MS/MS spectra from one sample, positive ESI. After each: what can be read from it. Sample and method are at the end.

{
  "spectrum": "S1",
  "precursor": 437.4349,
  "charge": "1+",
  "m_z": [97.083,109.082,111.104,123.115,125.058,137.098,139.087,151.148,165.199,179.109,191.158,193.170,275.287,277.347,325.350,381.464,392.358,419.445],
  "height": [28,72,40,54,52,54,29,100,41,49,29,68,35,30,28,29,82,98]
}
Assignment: Best ion formula, uncertain: C29H57O2+. Some main peaks are unassigned, so the spectrum may be mixed. tR 40.5 min.

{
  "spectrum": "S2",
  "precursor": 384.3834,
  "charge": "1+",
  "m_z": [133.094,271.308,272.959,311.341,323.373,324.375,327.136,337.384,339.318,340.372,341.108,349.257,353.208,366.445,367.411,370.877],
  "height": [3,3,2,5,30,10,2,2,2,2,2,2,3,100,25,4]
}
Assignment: Best ion formula, uncertain: C24H50NO2+. This scan alone may not settle the call. Some main peaks are unassigned, so the spectrum may be mixed. tR 40.6 min.

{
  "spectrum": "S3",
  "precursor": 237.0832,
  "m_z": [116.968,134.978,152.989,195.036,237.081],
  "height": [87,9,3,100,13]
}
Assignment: Reads as calcium adduct ion (CaC8H21O3S+). Confidence 0.93. tR 40.7 min.

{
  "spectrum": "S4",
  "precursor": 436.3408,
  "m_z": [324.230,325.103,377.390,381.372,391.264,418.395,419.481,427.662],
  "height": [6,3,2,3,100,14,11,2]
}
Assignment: Best ion formula, uncertain: C26H46NO4+. This scan alone may not settle the call. Some main peaks are unassigned, so the spectrum may be mixed. tR 40.7 min.

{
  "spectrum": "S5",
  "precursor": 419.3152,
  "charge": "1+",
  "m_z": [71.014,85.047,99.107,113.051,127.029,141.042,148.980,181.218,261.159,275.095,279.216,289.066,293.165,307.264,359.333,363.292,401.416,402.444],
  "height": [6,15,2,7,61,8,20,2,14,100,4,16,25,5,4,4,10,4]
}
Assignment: The ion is C26H43O4+. This scan alone may not settle the call. Some main peaks are unassigned, so the spectrum may be mixed. tR 40.8 min.

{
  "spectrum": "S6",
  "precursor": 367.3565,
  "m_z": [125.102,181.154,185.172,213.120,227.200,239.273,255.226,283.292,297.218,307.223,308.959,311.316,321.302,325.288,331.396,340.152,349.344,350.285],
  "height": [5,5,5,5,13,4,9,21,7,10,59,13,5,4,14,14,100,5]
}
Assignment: Fragment formulas: 239.273 C17H35+, 227.200 C14H27O2+. Best ion formula, uncertain: C24H47O2+. Some main peaks are unassigned, so the spectrum may be mixed. tR 40.8 min.

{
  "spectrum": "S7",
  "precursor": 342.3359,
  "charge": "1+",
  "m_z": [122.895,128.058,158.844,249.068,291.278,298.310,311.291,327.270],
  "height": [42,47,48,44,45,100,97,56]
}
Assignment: Best ion formula, uncertain: C21H44NO2+. tR 40.9 min.

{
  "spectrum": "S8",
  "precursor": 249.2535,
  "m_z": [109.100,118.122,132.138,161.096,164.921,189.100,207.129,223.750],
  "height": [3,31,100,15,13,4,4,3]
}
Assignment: By mass alone: 132.138 C7H18NO+, 118.122 C6H16NO+. tR 40.9 min.

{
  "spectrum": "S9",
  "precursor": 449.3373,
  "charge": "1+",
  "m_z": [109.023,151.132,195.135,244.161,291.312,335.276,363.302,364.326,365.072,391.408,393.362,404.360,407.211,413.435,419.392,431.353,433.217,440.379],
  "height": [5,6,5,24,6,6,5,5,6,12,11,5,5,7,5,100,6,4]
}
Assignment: Best ion formula, uncertain: C26H45N2O4+. This scan alone may not settle the call. Some main peaks are unassigned, so the spectrum may be mixed. tR 41.2 min.

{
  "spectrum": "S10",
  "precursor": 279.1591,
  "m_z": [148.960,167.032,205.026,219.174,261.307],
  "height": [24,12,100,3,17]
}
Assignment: The ion is C16H23O4+. This scan alone may not settle the call. Some main peaks are unassigned, so the spectrum may be mixed. tR 41.2 min.

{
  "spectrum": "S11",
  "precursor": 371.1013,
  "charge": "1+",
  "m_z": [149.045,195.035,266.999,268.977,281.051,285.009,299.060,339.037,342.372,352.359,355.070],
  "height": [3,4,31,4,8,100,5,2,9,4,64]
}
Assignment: Reads as siloxane background ion. This scan alone may not settle the call. Confidence 0.93. tR 41.5 min.

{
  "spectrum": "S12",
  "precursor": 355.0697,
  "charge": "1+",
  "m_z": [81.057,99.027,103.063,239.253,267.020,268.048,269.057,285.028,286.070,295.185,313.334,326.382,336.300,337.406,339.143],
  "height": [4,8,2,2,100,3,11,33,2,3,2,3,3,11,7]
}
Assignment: Reads as siloxane background ion. This scan alone may not settle the call. Confidence 0.93. tR 41.7 min.

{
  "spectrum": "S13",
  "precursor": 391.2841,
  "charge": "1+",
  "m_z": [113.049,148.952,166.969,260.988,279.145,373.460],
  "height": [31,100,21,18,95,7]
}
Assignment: Best ion formula, uncertain: C24H39O4+. This ion alone may not settle the call. Some main peaks are unassigned, so the spectrum may be mixed. tR 41.8 min.

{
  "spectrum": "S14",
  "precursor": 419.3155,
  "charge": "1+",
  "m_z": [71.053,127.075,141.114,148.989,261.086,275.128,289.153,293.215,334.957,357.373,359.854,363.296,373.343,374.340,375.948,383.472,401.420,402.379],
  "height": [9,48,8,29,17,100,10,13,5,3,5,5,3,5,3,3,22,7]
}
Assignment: Best ion formula, uncertain: C26H43O4+. Some main peaks are unassigned, so the spectrum may be mixed. tR 41.9 min.

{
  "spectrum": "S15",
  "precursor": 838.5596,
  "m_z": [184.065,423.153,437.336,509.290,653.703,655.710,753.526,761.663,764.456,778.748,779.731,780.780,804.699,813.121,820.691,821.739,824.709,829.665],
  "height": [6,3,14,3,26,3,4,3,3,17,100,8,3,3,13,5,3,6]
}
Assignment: Best ion formula, uncertain: C46H81NO10P+. This ion alone may not settle the call. Some main peaks are unassigned, so the spectrum may be mixed. tR 42.0 min.

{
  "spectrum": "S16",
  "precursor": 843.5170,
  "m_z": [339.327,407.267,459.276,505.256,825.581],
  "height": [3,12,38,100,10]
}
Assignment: Best ion formula, uncertain: C46H77NaO10P+. tR 42.0 min.

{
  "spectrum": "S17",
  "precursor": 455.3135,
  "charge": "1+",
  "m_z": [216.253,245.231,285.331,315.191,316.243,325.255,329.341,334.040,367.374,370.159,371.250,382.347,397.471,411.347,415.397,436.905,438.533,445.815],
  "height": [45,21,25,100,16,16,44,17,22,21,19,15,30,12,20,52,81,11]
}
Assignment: Best ion formula, uncertain: C27H44NaO4+. This scan alone may not settle the call. tR 42.1 min.

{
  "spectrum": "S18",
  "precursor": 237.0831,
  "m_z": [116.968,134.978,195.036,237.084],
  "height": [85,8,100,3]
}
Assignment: Reads as calcium adduct ion (CaC8H21O3S+). Confidence 0.93. tR 42.2 min.

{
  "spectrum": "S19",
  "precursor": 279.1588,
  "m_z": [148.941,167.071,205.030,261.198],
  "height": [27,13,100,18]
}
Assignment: The ion is C16H23O4+. This scan alone may not settle the call. Some main peaks are unassigned, so the spectrum may be mixed. tR 42.3 min.

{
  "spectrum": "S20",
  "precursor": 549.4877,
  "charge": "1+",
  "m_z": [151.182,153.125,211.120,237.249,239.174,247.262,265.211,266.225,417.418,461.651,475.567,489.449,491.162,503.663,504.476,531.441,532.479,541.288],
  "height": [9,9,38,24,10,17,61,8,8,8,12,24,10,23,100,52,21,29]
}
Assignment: The ion is C35H65O4+. This scan alone may not settle the call. Some main peaks are unassigned, so the spectrum may be mixed. tR 42.3 min.

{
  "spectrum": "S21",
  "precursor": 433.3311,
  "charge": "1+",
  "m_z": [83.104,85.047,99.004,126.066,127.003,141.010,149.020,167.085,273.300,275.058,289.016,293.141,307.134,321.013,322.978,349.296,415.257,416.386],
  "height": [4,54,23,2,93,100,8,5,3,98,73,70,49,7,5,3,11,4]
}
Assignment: Best ion formula, uncertain: C27H45O4+. This scan alone may not settle the call. Some main peaks are unassigned, so the spectrum may be mixed. tR 42.4 min.

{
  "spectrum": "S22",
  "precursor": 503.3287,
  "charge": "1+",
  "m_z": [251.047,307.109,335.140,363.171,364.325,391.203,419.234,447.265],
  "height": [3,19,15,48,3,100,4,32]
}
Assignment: Assigned ions: 447.265 C26H40O4P+, 419.234 C24H36O4P+, 391.203 C22H32O4P+, 363.171 C20H28O4P+, 335.140 C18H24O4P+, 307.109 C16H20O4P+. [M+H]+ of C30H47O4P; a weak lead is bis(2,4-ditert-butylphenyl) ethyl phosphate, CCOP(=O)(Oc1ccc(C(C)(C)C)cc1C(C)(C)C)Oc1ccc(C(C)(C)C)cc1C(C)(C)C or something close to it. Class: Organic phosphoric acids and derivatives. Confidence 0.51. tR 42.4 min.
Possible structures for C30H47O4P [M+H]+ (probability): bis(2,4-ditert-butylphenyl) ethyl phosphate, CCOP(=O)(Oc1ccc(C(C)(C)C)cc1C(C)(C)C)Oc1ccc(C(C)(C)C)cc1C(C)(C)C (0.38); other (0.62)

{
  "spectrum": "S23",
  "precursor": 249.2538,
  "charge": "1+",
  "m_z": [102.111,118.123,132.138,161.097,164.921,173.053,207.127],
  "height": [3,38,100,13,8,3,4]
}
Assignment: By mass alone: 132.138 C7H18NO+, 118.123 C6H16NO+. tR 42.5 min.

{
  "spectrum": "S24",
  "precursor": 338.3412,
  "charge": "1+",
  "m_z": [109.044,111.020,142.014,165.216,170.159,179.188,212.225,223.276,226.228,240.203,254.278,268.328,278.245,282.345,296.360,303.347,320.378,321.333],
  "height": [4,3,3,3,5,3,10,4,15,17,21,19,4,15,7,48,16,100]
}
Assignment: The ion is C22H44NO+. This scan alone may not settle the call. Some main peaks are unassigned, so the spectrum may be mixed. tR 42.6 min.

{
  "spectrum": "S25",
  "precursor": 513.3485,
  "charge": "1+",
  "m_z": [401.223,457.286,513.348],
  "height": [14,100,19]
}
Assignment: Assigned ions: 457.286 C28H42O3P+, 401.223 C24H34O3P+. Best ion formula, uncertain: C32H50O3P+. Confidence 0.72. tR 42.7 min.
Possible structures for C32H49O3P [M+H]+ (probability): CC(C)COp1oc2c(C(C)(C)C)cc(C(C)(C)C)cc2c2cc(C(C)(C)C)cc(C(C)(C)C)c2o1 (0.12); CCCCOp1oc2c(C(C)(C)C)cc(C(C)(C)C)cc2c2cc(C(C)(C)C)cc(C(C)(C)C)c2o1 (in silico) (0.08); CC(C)COp1oc2c(CC(C)C)cc(CC(C)C)cc2c2cc(CC(C)C)cc(CC(C)C)c2o1 (0.04); other (0.76)

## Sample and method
Organism or sample type: Homo sapiens
Instrument: LTQ Orbitrap Velos
Study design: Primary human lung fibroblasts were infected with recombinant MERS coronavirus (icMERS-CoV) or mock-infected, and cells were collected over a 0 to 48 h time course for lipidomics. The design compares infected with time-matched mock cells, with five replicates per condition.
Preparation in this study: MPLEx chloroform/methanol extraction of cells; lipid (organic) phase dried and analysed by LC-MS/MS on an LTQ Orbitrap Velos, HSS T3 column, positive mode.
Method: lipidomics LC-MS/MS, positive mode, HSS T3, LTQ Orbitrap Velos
Material: primary lung fibroblasts
Treatment: icMERS-CoV infection
Time: 24 h
Dataset: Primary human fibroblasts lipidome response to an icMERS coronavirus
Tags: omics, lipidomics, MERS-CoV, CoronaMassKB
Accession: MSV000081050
